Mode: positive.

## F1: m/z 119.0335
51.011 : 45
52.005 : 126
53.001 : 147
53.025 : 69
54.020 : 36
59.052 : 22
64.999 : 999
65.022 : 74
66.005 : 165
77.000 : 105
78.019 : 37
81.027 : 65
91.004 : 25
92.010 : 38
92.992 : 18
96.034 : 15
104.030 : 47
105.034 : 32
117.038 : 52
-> Tentative composition C4H7O4+. Elutes at 24 s.

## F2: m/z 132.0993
51.024 : 87 (C4H3+ (loss of C2H11NO2))
55.016 : 41 (C3H3O+ (loss of C3H11NO))
56.049 : 140 (C3H6N+ (loss of C3H8O2))
57.052 : 41
58.066 : 999 (C3H8N+ (loss of C3H6O2))
59.072 : 48
60.079 : 50 (C3H10N+ (loss of C3H4O2))
73.027 : 36
77.041 : 103
89.037 : 27
91.054 : 19
92.047 : 32
92.900 : 73
-> C6H14NO2+; most likely C6H13NO2 as [M+H]+. No structure assigned. Estimated probability 0.85. Elutes at 16 s.
Chance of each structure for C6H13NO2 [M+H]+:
- Alanine betaine, CC(C(=O)[O-])[N+](C)(C)C (0.10)
- not listed (0.90)

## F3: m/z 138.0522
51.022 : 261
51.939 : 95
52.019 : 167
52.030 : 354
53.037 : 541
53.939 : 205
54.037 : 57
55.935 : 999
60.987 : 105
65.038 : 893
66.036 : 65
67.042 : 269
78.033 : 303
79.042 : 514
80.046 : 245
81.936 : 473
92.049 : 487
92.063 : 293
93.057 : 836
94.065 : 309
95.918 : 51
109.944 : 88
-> Tentative composition C5H9NNaO2+. This scan alone may not settle the call. Elutes at 13 s.

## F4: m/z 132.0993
51.024 : 309 (C4H3+ (loss of C2H11NO2))
51.998 : 18
52.027 : 84
53.003 : 52 (C3HO+ (loss of C3H13NO))
53.039 : 54 (C4H5+ (loss of C2H9NO2))
54.034 : 100 (C3H4N+ (loss of C3H10O2))
58.065 : 999 (C3H8N+ (loss of C3H6O2))
59.073 : 33
60.080 : 21
65.037 : 98 (C5H5+ (loss of CH9NO2))
77.039 : 302
79.055 : 24
80.050 : 59 (C5H6N+ (loss of CH8O2))
88.912 : 10
91.044 : 40
107.054 : 57
-> C6H14NO2+; most likely C6H13NO2 as [M+H]+. No structure assigned. Estimated probability 0.86. Elutes at 19 s.
Chance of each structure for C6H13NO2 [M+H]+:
- Alanine betaine, CC(C(=O)[O-])[N+](C)(C)C (0.10)
- not listed (0.90)

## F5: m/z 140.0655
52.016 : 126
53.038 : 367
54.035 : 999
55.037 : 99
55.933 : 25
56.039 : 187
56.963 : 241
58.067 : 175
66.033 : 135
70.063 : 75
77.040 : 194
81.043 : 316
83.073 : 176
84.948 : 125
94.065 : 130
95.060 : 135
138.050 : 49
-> By mass alone: 70.063 C4H8N+. Elutes at 21 s.

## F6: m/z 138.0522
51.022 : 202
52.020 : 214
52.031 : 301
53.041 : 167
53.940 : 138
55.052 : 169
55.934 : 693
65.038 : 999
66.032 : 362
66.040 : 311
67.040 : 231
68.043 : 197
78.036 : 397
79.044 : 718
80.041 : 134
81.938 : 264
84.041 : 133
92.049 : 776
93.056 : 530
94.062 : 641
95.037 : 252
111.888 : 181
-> Neutral losses: CO2 to 94.062. By mass alone: 55.052 C4H7+. Elutes at 4 s.

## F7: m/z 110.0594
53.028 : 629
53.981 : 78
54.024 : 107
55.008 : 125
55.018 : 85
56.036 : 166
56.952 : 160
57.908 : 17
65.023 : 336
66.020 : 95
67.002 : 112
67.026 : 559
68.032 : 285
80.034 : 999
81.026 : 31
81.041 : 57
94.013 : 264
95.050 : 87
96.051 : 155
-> Tentative composition C6H8NO+. Much of the strong signal is not assigned to this ion. Elutes at 24 s.

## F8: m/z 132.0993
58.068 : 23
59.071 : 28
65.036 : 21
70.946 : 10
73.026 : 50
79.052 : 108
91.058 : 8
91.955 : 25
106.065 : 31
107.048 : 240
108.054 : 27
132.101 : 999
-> Neutral losses: C3H9N to 73.026. Elutes at 18 s.

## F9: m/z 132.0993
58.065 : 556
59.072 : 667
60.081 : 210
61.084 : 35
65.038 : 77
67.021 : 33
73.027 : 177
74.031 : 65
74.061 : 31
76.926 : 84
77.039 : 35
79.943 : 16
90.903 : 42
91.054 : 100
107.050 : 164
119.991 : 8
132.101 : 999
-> Neutral losses: C3H9N to 73.027. By mass alone: 73.027 C3H5O2+, 60.081 C3H10N+, 58.065 C3H8N+. Elutes at 6 s.

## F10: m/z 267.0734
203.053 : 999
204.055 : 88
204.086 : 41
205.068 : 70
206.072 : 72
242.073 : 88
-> Tentative composition C10H16N2NaO3S+. This scan alone may not settle the call. Estimated probability 0.62. Elutes at 25 s.
Chance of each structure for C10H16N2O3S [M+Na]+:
- Cyclo(L-Pro-OMet), C[S+]([O-])CCC1NC(=O)C2CCCN2C1=O (0.22)
- not listed (0.78)

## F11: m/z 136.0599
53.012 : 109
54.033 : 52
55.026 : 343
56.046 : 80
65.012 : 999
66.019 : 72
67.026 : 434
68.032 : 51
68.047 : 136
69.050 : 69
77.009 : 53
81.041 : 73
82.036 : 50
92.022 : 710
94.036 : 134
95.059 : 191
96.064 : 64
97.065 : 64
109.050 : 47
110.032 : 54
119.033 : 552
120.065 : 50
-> The ion is C5H6N5+. This scan alone may not settle the call. Much of the strong signal is not assigned to this ion. Elutes at 22 s.

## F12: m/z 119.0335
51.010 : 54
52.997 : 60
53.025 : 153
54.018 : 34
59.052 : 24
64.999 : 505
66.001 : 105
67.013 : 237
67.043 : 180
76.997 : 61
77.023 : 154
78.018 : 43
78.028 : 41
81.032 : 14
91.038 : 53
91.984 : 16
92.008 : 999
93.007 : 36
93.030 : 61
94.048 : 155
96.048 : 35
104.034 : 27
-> Neutral losses: C2H2O to 77.023. By mass alone: 91.038 C3H7O3+, 77.023 C2H5O3+. Elutes at 24 s.

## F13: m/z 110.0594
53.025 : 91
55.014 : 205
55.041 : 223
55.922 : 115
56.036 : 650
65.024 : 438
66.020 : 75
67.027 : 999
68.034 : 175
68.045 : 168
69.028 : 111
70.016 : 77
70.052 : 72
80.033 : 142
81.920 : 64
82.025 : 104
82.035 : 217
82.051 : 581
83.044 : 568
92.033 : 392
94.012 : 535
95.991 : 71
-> The ion is C6H8NO+. This scan alone may not settle the call. Elutes at 24 s.

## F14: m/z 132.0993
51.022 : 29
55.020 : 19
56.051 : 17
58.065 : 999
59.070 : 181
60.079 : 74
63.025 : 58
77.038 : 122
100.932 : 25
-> By mass alone: 60.079 C3H10N+, 58.065 C3H8N+. Elutes at 4 s.

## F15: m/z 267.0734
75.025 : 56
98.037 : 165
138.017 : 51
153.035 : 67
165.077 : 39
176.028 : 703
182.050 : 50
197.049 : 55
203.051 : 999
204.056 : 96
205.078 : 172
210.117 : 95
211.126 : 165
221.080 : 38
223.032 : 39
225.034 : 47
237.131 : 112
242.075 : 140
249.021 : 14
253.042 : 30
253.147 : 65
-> Tentative composition C10H16N2NaO3S+. This scan alone may not settle the call. Elutes at 25 s.

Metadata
Species: Antarctic bacteria
MS platform: Agilent QTOF
Study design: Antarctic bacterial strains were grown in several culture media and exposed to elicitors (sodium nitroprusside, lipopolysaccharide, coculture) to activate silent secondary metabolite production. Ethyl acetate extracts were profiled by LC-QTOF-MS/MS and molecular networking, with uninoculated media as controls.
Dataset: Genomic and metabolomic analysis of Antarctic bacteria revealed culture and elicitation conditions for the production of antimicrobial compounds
